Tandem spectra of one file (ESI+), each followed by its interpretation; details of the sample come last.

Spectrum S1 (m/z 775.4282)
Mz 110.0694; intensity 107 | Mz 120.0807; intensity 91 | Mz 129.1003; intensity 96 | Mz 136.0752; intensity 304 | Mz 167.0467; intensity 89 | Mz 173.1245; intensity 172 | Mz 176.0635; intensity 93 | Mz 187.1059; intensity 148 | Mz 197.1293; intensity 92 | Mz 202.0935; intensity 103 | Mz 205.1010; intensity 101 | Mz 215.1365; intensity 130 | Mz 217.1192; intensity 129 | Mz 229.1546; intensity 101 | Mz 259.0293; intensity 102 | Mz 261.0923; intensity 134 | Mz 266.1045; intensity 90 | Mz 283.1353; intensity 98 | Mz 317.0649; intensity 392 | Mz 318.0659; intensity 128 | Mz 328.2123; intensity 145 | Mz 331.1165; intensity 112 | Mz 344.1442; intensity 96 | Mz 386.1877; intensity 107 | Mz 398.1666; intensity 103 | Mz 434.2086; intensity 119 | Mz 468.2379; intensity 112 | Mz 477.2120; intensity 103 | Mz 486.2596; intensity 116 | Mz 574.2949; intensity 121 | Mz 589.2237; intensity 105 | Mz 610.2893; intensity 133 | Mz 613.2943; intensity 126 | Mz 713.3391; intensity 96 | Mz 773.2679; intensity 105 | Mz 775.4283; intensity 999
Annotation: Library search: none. No confident formula. Fragments with one fitting formula: 136.0752 C8H10NO+, 120.0807 C8H10N+. tR 255 s.

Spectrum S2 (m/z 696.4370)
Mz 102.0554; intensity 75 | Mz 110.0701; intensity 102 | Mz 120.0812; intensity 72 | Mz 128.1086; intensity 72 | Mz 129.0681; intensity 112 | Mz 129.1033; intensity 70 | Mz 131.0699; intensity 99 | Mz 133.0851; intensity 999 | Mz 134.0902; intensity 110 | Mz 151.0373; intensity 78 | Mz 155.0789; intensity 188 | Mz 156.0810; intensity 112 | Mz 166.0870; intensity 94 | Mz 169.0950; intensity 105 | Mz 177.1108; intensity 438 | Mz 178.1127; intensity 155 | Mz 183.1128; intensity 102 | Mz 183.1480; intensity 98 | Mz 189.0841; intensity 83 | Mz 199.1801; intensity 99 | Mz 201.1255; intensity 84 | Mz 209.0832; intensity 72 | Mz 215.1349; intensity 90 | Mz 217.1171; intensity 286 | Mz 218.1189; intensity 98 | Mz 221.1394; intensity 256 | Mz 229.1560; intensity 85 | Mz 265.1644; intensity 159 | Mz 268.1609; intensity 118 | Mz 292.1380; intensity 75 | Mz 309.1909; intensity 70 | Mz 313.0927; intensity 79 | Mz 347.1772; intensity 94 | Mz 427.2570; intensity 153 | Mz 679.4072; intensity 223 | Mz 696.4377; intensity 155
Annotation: Tentative composition C30H66NO16+. Estimated probability 0.90. tR 258 s.
Fragment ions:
m/z 131.0699 C6H11O3+
m/z 133.0851 C6H13O3+
m/z 151.0373 C8H7O3+
m/z 177.1108 C8H17O4+
m/z 201.1255 C14H17O+
m/z 221.1394 C13H19NO2+•
m/z 265.1644 C12H25O6+
m/z 292.1380 C12H22NO7+
m/z 309.1909 C14H29O7+
m/z 347.1772 C27H23+
m/z 679.4072 C30H63O16+ loss of NH3
m/z 696.4377 C30H66NO16+ (precursor)

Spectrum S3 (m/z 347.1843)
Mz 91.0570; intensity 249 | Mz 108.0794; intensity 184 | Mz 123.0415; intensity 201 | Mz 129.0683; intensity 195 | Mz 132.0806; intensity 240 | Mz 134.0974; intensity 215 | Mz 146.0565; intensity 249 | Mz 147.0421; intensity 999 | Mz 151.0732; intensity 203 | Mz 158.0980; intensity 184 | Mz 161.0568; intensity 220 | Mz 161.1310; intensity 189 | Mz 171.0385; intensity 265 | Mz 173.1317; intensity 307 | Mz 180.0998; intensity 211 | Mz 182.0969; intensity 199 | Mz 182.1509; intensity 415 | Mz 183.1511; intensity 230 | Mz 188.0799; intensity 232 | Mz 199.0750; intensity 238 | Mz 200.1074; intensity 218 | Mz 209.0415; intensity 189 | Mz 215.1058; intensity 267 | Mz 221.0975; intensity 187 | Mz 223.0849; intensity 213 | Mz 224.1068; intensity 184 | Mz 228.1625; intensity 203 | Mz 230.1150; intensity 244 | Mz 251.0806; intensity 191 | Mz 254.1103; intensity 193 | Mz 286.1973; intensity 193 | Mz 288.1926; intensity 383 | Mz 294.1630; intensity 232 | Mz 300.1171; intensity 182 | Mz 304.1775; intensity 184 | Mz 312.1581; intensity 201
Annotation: Tentative composition C20H27O5+. This scan alone may not settle the call. Some main peaks are unassigned, so the spectrum may be mixed. tR 261 s.

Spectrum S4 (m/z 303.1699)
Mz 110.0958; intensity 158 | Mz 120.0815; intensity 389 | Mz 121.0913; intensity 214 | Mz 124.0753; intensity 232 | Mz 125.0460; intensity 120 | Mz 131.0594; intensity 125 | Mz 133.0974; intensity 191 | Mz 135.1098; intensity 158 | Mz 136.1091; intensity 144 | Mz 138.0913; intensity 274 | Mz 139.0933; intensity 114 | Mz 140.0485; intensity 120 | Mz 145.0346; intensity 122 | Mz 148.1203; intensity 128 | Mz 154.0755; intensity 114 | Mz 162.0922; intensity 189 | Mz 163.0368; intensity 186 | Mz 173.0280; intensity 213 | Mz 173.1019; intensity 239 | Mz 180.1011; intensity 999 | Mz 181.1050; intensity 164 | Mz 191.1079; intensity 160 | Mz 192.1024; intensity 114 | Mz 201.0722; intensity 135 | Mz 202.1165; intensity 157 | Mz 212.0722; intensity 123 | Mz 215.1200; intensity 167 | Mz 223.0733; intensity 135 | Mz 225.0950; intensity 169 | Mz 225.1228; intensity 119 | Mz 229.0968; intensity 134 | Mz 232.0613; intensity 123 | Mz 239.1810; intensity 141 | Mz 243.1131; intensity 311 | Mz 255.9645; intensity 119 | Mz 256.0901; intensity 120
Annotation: Tentative composition C17H23N2O3+. tR 264 s.

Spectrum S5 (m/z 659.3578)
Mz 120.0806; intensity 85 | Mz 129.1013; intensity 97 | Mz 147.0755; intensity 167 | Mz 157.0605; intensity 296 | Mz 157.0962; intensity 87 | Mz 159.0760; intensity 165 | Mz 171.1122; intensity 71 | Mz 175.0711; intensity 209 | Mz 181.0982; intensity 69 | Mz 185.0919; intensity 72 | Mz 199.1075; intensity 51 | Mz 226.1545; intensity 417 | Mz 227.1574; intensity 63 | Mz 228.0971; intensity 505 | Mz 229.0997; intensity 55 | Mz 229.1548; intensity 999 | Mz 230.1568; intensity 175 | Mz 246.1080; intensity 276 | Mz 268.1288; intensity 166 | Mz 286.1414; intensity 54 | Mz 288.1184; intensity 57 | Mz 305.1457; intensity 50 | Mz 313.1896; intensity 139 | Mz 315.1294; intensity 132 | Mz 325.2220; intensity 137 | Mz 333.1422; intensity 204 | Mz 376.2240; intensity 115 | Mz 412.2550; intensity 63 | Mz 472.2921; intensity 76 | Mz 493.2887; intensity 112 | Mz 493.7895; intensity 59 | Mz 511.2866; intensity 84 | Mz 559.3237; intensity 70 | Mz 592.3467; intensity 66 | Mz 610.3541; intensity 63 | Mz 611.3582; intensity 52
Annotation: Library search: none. No confident formula. Fragments with one fitting formula: 147.0755 C5H11N2O3+, 120.0806 C8H10N+. tR 265 s.

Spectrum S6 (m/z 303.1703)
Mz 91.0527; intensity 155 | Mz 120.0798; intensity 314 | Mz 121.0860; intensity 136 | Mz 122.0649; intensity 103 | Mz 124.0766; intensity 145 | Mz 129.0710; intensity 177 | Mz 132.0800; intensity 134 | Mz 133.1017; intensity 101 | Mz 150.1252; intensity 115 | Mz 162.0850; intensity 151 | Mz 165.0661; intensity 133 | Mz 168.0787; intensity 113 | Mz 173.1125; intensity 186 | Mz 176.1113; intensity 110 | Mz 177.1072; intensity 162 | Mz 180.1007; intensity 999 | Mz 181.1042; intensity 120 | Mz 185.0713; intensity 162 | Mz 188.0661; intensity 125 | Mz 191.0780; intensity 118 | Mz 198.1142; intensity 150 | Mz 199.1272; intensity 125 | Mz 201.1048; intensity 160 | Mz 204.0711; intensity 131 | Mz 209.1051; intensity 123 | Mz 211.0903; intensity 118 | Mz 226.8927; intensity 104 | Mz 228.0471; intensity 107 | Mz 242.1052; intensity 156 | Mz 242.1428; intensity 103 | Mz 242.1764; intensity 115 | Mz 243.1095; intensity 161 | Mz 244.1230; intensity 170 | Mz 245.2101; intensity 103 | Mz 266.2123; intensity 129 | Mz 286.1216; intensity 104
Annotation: Tentative composition C17H23N2O3+. tR 265 s.

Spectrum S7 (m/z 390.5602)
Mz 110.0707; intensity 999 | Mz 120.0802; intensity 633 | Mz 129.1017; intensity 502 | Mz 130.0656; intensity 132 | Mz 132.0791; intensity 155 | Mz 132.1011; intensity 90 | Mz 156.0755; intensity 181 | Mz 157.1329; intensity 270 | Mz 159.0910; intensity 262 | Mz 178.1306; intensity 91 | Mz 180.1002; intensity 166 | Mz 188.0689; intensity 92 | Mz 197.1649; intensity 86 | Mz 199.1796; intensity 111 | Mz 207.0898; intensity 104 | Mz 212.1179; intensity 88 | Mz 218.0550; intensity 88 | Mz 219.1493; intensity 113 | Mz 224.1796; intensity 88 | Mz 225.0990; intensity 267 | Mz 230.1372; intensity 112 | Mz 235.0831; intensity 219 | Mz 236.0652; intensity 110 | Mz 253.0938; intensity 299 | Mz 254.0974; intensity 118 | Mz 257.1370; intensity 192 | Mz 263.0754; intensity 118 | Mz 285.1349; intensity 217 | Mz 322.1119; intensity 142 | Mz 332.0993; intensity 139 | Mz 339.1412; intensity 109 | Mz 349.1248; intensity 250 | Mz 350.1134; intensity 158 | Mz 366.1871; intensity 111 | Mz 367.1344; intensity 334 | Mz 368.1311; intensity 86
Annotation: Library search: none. No confident formula. Fragments with one fitting formula: 159.0910 C10H11N2+, 157.1329 C8H17N2O+, 156.0755 C6H10N3O2+, 129.1017 C6H13N2O+, 120.0802 C8H10N+. tR 268 s.

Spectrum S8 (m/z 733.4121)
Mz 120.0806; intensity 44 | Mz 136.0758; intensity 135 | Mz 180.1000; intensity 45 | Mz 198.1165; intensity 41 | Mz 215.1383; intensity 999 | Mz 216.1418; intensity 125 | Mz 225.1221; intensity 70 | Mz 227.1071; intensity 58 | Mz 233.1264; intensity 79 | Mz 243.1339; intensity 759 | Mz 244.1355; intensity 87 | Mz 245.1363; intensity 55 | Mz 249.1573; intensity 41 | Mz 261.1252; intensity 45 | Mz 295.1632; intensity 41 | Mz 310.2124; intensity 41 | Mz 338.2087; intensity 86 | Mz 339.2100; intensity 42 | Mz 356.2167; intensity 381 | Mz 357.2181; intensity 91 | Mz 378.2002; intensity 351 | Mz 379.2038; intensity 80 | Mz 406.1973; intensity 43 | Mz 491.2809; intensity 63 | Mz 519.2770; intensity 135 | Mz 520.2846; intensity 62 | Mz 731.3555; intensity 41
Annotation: Ion C36H57N6O10+, likely [M+H]+ of C36H56N6O10; structure open. Estimated probability 0.87. tR 274 s.
Fragment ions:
m/z 120.0806 C8H10N+
m/z 136.0758 C8H10NO+
m/z 215.1383 C10H19N2O3+
m/z 225.1221 C11H17N2O3+
m/z 233.1264 C13H17N2O2+
m/z 261.1252 C19H17O+
m/z 295.1632 C15H23N2O4+
m/z 338.2087 C22H28NO2+
m/z 356.2167 C17H30N3O5+
m/z 378.2002 C19H28N3O5+
m/z 520.2846 C23H42N3O10+

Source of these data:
Organisms in the study include: Homo sapiens, Rattus norvegicus
Acquired on: maXis
Preparation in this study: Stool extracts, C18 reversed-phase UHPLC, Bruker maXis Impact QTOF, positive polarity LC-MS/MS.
Material: stool
Method: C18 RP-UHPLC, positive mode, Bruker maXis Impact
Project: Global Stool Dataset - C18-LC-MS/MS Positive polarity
